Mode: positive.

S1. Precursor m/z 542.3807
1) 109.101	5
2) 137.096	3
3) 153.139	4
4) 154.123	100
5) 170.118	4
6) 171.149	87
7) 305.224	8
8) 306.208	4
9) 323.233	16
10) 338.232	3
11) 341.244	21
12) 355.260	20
Best ion formula, uncertain: C28H52N3O7+. (p = 0.76). RT 7.7 min.
Assigned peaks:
  m/z 109.101 C8H13+
  m/z 154.123 C9H16NO+
  m/z 171.149 C9H19N2O+
  m/z 305.224 C18H29N2O2+
  m/z 323.233 C18H31N2O3+
  m/z 341.244 C18H33N2O4+
  m/z 355.260 C19H35N2O4+ loss of C9H17NO3

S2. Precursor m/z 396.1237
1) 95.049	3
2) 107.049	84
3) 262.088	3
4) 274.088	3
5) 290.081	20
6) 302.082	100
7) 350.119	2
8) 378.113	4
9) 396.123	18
Candidate ion formulas, none certain: C25H18NO4+ (score 0.58, explains 83%); C22H19FNO5+ (score 0.34, explains 88%). If C25H18NO4+: peaks explained: 378.113 C25H16NO3+, 302.082 C19H12NO3+, 290.081 C18H12NO3+, 107.049 C7H7O+. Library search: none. RT 7.8 min.

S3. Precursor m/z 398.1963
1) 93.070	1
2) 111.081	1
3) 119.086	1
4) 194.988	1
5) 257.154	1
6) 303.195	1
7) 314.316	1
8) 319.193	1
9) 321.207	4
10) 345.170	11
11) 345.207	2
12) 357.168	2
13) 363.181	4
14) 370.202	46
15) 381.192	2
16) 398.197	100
Best ion formula, uncertain: C23H28NO5+. (p = 0.78). RT 8.8 min.
Candidates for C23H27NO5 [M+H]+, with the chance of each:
  COC(=O)C1=C(CCO)C2=C3C1=C([O-])C1CC4=[N+](CC1C)CC(CCC2=O)C34C, p=36%
  other, p=64%
Assigned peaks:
  m/z 345.170 C20H25O5+ loss of C3H3N
  m/z 370.202 C22H28NO4+ loss of CO
  m/z 398.197 C23H28NO5+ (precursor)

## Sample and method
Source given for the study: environmental samples
Instrument: Q Exactive
Preparation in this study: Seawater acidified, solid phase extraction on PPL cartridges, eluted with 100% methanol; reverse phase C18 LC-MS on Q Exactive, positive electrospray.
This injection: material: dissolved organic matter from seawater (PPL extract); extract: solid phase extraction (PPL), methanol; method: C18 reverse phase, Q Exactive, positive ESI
Data set: Lab ETNP 2017 and 2018
